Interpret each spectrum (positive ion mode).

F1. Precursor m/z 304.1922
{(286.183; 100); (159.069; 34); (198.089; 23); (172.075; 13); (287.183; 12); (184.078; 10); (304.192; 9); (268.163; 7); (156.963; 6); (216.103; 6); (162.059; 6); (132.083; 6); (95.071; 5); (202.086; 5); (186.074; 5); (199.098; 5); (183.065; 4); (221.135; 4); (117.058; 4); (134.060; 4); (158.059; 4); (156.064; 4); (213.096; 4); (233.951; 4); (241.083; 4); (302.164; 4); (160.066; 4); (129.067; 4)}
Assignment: Tentative composition C18H26NO3+. Elutes at 3.9 min.
Annotated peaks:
- 132.083: C9H10N+ loss of C9H16O3
- 134.060: C8H8NO+ loss of C10H18O2
- 158.059: C10H8NO+ loss of C8H18O2
- 172.075: C11H10NO+ loss of C7H16O2
- 202.086: C12H12NO2+ loss of C6H14O
- 216.103: C13H14NO2+ loss of C5H12O
- 286.183: C18H24NO2+ loss of H2O
- 304.192: C18H26NO3+ (precursor)

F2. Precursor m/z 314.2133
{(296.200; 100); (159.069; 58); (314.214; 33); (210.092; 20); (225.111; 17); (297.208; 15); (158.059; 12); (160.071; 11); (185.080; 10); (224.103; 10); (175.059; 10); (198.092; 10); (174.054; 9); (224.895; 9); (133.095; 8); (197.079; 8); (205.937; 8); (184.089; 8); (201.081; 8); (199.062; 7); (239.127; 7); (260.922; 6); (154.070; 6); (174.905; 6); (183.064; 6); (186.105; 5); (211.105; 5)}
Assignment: Tentative composition C20H28NO2+. Elutes at 4.1 min.
Possible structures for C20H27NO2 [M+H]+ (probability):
- Oxilorphan, Oc1ccc2c(c1)C13CCCCC1(O)C(C2)N(CC1CC1)CC3, p=0.25
- 3-(3-hydroxyundec-4-enyl)-1H-quinolin-4-one, CCCCCCC=CC(O)CCc1c[nH]c2ccccc2c1=O, p=0.05
- Kobusine, C=C1C2CC3C4N5CC6(C)CCCC47C6C5CC3(C1O)C7C2O, p=0.04
- not listed, p=0.66
Annotated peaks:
- 158.059: C10H8NO+ loss of C10H20O
- 174.054: C10H8NO2+ loss of C10H20
- 198.092: C13H12NO+ loss of C7H16O
- 296.200: C20H26NO+ loss of H2O
- 314.214: C20H28NO2+ (precursor)

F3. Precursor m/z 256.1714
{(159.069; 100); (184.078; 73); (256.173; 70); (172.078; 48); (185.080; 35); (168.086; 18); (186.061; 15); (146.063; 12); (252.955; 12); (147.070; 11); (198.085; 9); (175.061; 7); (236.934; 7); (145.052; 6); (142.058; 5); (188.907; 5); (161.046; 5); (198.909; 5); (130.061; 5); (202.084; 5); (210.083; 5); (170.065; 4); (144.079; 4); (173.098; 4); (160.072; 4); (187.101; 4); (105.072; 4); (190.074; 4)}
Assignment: Likely calcium adduct ion: CaC13H28O2+. Elutes at 4.2 min.

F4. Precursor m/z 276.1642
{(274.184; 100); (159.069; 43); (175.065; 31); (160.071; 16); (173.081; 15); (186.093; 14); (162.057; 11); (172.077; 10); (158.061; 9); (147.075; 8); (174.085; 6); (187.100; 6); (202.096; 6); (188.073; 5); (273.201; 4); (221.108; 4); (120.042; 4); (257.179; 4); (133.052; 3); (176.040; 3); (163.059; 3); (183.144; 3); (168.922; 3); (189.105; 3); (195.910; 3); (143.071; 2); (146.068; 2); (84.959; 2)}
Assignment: Likely calcium adduct ion: CaC15H26NO+. A better scan would help confirm this. Elutes at 4.3 min.

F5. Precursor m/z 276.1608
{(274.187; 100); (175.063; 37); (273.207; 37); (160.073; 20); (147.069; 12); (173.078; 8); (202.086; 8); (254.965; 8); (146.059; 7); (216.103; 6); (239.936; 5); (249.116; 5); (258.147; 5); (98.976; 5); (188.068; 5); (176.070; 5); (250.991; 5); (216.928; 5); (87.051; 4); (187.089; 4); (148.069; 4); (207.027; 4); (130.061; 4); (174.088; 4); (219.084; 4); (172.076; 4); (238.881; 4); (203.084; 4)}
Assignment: C16H22NO3+; most likely C16H21NO3 as [M+H]+. No structure assigned. Some main peaks are unassigned, so the spectrum may be mixed. Elutes at 4.4 min.

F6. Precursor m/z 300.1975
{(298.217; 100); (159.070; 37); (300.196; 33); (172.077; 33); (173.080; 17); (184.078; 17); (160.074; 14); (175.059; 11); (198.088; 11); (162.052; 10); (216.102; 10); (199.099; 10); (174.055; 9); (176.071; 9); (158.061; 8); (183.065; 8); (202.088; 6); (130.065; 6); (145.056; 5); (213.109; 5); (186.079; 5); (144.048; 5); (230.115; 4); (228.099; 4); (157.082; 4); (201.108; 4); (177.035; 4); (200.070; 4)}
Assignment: C19H26NO2+; most likely C19H25NO2 as [M+H]+. No structure assigned. Some main peaks are unassigned, so the spectrum may be mixed. Elutes at 4.5 min.

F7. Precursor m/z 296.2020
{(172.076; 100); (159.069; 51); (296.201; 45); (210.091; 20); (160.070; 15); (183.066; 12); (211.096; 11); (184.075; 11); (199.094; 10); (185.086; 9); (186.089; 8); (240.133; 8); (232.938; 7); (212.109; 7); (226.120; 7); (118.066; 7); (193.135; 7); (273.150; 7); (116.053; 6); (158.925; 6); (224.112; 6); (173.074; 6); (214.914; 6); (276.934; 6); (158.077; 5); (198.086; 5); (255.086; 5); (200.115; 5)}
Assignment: Tentative composition C20H26NO+. Elutes at 4.5 min.
Annotated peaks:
- 118.066: C8H8N+ loss of C12H18O
- 172.076: C11H10NO+ loss of C9H16
- 184.075: C12H10NO+ loss of C8H16
- 210.091: C14H12NO+ loss of C6H14
- 212.109: C14H14NO+ loss of C6H12
- 226.120: C15H16NO+ loss of C5H10
- 296.201: C20H26NO+ (precursor)

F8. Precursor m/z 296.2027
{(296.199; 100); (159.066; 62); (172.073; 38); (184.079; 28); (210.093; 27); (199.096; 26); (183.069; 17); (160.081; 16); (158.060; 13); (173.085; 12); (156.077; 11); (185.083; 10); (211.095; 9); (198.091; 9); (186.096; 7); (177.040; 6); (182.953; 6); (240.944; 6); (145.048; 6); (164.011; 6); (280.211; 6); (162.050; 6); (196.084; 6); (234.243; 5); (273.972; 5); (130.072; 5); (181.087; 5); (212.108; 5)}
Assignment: Tentative composition C20H26NO+. A better scan would help confirm this. Some main peaks are unassigned, so the spectrum may be mixed. Elutes at 4.9 min.

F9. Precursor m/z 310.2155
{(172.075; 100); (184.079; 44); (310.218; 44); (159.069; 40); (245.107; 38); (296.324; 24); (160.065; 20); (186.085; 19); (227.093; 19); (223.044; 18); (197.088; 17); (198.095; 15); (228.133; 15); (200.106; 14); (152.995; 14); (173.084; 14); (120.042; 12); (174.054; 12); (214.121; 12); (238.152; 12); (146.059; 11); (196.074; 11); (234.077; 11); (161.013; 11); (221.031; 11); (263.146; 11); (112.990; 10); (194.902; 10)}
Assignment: Tentative composition C21H28NO+. A better scan would help confirm this. Some main peaks are unassigned, so the spectrum may be mixed. Elutes at 5.0 min.

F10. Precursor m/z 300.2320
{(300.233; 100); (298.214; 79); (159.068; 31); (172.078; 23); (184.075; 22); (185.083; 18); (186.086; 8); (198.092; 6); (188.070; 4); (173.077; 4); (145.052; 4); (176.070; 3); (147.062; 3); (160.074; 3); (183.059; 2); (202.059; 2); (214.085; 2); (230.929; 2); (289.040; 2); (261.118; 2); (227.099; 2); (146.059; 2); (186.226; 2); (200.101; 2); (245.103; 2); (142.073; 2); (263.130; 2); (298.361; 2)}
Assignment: Tentative composition C20H30NO+. A better scan would help confirm this. Elutes at 5.1 min.

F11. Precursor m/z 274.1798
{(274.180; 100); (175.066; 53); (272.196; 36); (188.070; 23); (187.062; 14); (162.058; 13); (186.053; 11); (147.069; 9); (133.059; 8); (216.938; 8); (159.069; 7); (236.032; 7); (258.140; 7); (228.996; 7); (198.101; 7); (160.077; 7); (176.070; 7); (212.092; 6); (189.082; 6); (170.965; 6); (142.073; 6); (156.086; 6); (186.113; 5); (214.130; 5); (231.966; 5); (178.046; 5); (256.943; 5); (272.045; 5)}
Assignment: Ion formula C17H24NO2+; adduct and structure open. Elutes at 5.1 min.

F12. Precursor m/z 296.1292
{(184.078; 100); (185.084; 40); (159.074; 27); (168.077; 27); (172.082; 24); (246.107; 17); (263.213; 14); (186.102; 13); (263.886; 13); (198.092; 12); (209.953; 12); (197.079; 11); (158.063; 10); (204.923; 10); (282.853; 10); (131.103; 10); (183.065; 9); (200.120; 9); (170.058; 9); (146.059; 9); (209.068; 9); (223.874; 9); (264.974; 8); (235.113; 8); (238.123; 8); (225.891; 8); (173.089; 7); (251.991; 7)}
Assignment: Tentative composition C18H18NO3+. Elutes at 5.1 min.
Annotated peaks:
- 146.059: C9H8NO+ loss of C9H10O2
- 170.058: C11H8NO+ loss of C7H10O2
- 184.078: C12H10NO+ loss of C6H8O2
- 198.092: C13H12NO+ loss of C5H6O2
- 235.113: C17H15O+ loss of CH3NO2
- 238.123: C16H16NO+ loss of C2H2O2

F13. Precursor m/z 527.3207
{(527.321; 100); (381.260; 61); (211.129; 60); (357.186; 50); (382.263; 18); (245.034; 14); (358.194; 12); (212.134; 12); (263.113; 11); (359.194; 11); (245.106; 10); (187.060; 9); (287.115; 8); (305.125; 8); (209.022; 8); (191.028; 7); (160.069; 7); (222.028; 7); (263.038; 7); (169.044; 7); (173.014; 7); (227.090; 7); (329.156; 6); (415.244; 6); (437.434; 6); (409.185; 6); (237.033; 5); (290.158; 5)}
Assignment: [M+Na]+ of C26H48O9; a weak lead is Rha-C10-C10, CCCCCCCC(CC(=O)O)OC(=O)CC(CCCCCCC)OC1OC(C)C(O)C(O)C1O or something close to it. Elutes at 5.1 min.
Possible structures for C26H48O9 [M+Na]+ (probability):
- Rha-C10-C10, CCCCCCCC(CC(=O)O)OC(=O)CC(CCCCCCC)OC1OC(C)C(O)C(O)C1O, p=0.70
- CCCCCCCCC(OC(=O)CC(CCCCCCC)OC1OC(C)C(O)C(O)C1O)C(=O)O, p=0.04
- not listed, p=0.26
Annotated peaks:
- 187.060: C8H11O5+
- 211.129: C10H20NaO3+
- 287.115: C13H19O7+
- 305.125: C13H21O8+
- 357.186: C16H30NaO7+ loss of C10H18O2
- 381.260: C20H38NaO5+ loss of C6H10O4
- 527.321: C26H48NaO9+ (precursor)

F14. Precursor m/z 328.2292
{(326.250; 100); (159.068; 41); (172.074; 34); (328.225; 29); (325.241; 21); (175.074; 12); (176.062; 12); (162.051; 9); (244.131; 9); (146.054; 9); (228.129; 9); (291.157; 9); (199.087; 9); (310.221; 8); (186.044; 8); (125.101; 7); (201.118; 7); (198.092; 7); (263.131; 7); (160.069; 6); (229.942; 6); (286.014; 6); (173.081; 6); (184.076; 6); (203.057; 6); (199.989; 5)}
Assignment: Tentative composition C21H30NO2+. A better scan would help confirm this. Elutes at 5.1 min.

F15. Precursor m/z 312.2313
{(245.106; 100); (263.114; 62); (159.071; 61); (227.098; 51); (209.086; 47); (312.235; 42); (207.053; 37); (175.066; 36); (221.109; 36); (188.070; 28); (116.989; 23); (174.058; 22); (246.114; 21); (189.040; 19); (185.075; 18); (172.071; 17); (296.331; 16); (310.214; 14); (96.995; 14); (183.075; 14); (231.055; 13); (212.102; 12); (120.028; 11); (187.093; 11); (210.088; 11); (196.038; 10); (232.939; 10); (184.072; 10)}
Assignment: Tentative composition C21H30NO+. A better scan would help confirm this. Some main peaks are unassigned, so the spectrum may be mixed. Elutes at 5.1 min.

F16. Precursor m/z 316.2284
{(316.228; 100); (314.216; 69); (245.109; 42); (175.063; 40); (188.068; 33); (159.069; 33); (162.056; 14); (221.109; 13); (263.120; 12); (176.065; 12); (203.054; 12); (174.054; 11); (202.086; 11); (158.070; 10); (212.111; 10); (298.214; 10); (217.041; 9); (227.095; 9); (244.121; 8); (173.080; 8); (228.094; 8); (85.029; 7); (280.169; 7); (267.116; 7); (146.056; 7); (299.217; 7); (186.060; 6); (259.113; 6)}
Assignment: Tentative composition C20H30NO2+. A better scan would help confirm this. Some main peaks are unassigned, so the spectrum may be mixed. Elutes at 5.2 min.

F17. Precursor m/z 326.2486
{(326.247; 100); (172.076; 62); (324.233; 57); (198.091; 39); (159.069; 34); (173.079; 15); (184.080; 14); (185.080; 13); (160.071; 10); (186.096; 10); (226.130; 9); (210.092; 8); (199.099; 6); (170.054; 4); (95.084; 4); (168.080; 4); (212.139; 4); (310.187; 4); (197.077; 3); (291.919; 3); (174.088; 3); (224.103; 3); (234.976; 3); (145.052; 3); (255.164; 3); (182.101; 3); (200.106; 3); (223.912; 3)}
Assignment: Tentative composition C22H32NO+. A better scan would help confirm this. Elutes at 5.2 min.

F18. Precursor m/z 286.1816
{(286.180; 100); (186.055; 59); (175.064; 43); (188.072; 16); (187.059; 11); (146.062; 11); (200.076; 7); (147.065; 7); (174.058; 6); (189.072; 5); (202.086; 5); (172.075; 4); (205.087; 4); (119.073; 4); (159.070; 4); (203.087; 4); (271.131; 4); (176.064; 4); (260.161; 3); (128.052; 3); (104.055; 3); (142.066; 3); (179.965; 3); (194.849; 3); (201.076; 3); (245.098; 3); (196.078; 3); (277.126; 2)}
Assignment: Likely calcium adduct ion: CaC15H29NNa+. Elutes at 5.2 min.

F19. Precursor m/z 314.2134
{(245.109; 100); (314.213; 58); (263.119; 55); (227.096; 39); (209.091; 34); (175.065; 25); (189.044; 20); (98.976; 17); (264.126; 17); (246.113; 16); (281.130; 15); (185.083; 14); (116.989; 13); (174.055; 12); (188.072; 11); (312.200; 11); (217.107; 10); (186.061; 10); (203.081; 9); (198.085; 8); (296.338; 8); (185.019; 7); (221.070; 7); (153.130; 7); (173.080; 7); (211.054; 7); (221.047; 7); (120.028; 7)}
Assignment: Tentative composition C20H28NO2+. A better scan would help confirm this. Some main peaks are unassigned, so the spectrum may be mixed. Elutes at 5.2 min.

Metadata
Organism or sample type: Pseudomonas aeruginosa
MS platform: microTOF LC
Preparation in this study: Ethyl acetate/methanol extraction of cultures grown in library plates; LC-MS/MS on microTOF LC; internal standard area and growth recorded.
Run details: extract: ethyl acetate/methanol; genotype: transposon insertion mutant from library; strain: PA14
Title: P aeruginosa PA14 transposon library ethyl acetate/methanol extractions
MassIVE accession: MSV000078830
